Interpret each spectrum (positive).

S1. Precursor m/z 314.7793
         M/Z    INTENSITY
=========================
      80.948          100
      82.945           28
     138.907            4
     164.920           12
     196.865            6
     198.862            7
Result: Reads as inorganic or metal-containing ion. Confidence 0.80. Eluted at 0.8 min.

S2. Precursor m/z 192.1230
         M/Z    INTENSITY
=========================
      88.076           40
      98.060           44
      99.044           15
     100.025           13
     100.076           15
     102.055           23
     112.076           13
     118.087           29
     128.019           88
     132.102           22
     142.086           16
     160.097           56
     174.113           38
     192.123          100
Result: Likely formula C8H17NO4 ([M+H]+, ion C8H18NO4+). This scan alone may not settle the call. Confidence 0.87. Eluted at 0.8 min.

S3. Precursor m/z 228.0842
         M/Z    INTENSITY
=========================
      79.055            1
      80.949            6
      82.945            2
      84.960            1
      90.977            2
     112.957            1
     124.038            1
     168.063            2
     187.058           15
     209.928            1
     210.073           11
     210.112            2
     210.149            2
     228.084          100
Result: Likely formula C8H15NO5 ([M+Na]+, ion C8H15NNaO5+). Confidence 0.81. Eluted at 0.8 min.

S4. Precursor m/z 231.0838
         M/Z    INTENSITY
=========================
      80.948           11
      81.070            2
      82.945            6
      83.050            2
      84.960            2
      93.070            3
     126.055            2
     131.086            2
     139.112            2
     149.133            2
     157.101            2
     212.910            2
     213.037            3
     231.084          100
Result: Ion formula probably C8H16NaO6+. Another ion of the same compound would help confirm this. Eluted at 0.8 min.

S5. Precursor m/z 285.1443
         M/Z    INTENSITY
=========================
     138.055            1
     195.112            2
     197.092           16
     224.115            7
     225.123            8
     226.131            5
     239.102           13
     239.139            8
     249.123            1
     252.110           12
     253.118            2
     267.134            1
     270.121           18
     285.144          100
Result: Ion formula C13H21N2O5+; adduct and structure open. Eluted at 0.9 min.

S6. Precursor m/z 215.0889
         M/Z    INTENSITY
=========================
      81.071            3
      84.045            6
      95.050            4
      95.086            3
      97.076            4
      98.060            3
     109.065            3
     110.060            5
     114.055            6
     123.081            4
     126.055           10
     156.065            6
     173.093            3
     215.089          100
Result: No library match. Formula: undetermined. Low-mass fragments fit 173.093 C7H13N2O3+, 110.060 C6H8NO+, 97.076 C5H9N2+. Eluted at 0.9 min.

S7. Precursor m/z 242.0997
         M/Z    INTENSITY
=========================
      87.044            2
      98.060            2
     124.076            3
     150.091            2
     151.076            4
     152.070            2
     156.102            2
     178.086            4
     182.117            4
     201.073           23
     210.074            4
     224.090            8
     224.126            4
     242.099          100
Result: Ion formula probably C9H17NNaO5+. Confidence 0.76. Eluted at 0.9 min.

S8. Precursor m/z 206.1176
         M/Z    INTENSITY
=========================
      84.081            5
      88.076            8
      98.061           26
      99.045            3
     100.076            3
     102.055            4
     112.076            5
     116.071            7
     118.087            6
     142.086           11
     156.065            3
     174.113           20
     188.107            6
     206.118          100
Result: Fragment formulas: 188.107 C12H14NO+, 142.086 C7H12NO2+, 118.087 C5H12NO2+, 116.071 C5H10NO2+, 98.061 C5H8NO+, 88.076 C4H10NO+. Ion formula probably C12H16NO2+. Confidence 0.81. Eluted at 1.0 min.

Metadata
Source given for the study: environmental samples
Mass spectrometer: Q Exactive
Preparation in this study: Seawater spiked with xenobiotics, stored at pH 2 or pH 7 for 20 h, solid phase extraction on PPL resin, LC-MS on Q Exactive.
Sample metadata: setting: coastal seawater pier; dose: 100 ng; treatment: xenobiotic mix spike; time: 20 h; storage ph: 2; material: seawater extracted on PPL resin
Dataset: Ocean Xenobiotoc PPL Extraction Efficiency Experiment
